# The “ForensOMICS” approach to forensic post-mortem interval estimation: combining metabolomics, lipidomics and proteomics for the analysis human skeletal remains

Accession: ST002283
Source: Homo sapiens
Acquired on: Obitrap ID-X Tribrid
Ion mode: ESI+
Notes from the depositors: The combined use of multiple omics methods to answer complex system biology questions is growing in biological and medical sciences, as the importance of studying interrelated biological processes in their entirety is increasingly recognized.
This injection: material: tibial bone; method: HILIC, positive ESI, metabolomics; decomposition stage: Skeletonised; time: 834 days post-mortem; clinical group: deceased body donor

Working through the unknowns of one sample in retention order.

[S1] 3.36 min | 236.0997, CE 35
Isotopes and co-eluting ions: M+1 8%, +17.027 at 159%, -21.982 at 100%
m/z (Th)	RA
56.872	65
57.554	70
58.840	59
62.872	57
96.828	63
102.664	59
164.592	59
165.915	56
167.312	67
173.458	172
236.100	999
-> Tentative composition C9H15N3NaO3+. This scan alone may not settle the call.

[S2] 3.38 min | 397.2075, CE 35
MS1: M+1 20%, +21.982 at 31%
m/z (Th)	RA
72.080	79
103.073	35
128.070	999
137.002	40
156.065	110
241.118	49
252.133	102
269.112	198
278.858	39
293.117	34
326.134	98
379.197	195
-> Tentative composition C18H29N4O6+. Confidence 0.66.
Fragment ions: 72.080 C4H10N+; 128.070 C6H10NO2+; 156.065 C7H10NO3+; 241.118 C11H17N2O4+; 252.133 C12H18N3O3+; 269.112 C12H17N2O5+; 326.134 C14H20N3O6+

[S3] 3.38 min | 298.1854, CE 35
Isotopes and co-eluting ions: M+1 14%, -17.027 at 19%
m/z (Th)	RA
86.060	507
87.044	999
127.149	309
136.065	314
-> Ion formula C12H28NO7+; adduct and structure open. This scan alone may not settle the call. Confidence 0.94.
Fragment ions: 87.044 C4H7O2+

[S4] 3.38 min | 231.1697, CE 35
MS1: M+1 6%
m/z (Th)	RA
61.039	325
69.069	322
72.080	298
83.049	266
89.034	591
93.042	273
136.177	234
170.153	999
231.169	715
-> Tentative composition C11H23N2O3+. Confidence 0.78.
Fragment ions: 69.069 C5H9+; 72.080 C4H10N+; 83.049 C5H7O+; 89.034 C2H5N2O2+; 170.153 C10H20NO+; 231.169 C11H23N2O3+ (precursor)

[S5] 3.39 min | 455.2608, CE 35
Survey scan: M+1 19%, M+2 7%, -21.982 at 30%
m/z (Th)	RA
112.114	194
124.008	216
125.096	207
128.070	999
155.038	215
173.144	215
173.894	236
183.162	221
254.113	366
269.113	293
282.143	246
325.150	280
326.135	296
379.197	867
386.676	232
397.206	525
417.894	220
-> Ion C20H35N6O6+, likely [2M+H]+ of C10H17N3O3; structure open. Another ion of the same compound would help confirm this. Confidence 0.81.
Fragment ions: 125.096 C8H13O+; 128.070 C6H10NO2+; 269.113 C12H17N2O5+; 282.143 C13H20N3O4+; 325.150 C14H21N4O5+; 379.197 C18H27N4O5+; 397.206 C18H29N4O6+

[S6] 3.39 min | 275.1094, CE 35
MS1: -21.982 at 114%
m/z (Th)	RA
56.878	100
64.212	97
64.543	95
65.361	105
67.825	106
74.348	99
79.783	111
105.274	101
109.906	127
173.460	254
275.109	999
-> Tentative composition C10H20NaO7+. This scan alone may not settle the call.

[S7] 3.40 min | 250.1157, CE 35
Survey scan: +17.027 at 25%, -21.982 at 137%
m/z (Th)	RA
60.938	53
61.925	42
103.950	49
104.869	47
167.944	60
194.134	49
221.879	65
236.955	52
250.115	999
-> Ion formula C10H17N3NaO3+; adduct and structure open. Another ion of the same compound would help confirm this.

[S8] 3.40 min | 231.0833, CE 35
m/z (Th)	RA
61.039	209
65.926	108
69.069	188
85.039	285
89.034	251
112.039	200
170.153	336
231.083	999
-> Ion formula C8H16NaO6+; adduct and structure open. Another ion of the same compound would help confirm this. The spectrum may be mixed.

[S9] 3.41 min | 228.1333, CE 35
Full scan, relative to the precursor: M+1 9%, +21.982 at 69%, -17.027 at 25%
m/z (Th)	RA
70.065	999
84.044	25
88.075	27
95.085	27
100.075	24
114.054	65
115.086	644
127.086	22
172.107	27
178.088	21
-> Tentatively 1-[2-(propanoylamino)acetyl]pyrrolidine-2-carboxamide, CCC(=O)NCC(=O)N1CCCC1C(N)=O or a related isomer (C10H17N3O3, [M+H]+). Likely class: Carboxylic acids and derivatives. Confidence 0.51.
Ranked candidates for C10H17N3O3 [M+H]+: 1-[2-(propanoylamino)acetyl]pyrrolidine-2-carboxamide, CCC(=O)NCC(=O)N1CCCC1C(N)=O 0.51; none of these 0.49
Fragment ions: 70.065 C4H8N+; 114.054 C5H8NO2+; 115.086 C5H11N2O+

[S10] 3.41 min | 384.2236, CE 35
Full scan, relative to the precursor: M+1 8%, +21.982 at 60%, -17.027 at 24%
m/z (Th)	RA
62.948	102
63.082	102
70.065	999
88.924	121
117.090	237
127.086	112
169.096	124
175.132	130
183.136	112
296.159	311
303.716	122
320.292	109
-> Formula: undetermined. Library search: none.

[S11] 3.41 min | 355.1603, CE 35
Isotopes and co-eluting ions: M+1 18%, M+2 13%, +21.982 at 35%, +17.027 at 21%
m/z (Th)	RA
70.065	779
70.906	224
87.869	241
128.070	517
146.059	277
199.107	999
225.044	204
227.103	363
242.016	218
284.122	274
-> Formula: undetermined. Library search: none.

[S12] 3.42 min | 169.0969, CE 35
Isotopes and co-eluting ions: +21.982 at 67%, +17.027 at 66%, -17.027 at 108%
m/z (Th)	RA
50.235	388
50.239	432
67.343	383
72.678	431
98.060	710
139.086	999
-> Ion C8H13N2O2+, likely [M+H]+ of C8H12N2O2; structure open. This scan alone may not settle the call. Confidence 0.77.
Fragment ions: 98.060 C5H8NO+; 139.086 C7H11N2O+

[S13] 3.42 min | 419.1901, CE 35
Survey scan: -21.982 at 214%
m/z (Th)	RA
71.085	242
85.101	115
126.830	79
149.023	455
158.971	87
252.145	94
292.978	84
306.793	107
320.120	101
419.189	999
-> Formula: undetermined. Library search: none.

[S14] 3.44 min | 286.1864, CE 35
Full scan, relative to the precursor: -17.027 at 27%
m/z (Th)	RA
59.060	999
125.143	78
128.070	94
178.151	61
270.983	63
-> Tentative composition C12H24N5O3+. This scan alone may not settle the call. Confidence 0.74.
Fragment ions: 59.060 C2H7N2+; 128.070 C6H10NO2+

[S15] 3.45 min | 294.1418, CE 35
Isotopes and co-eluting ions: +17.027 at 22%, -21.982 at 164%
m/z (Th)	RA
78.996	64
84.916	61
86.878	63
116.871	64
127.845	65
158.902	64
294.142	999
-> Ion formula C12H21N3NaO4+; adduct and structure open. Another ion of the same compound would help confirm this.
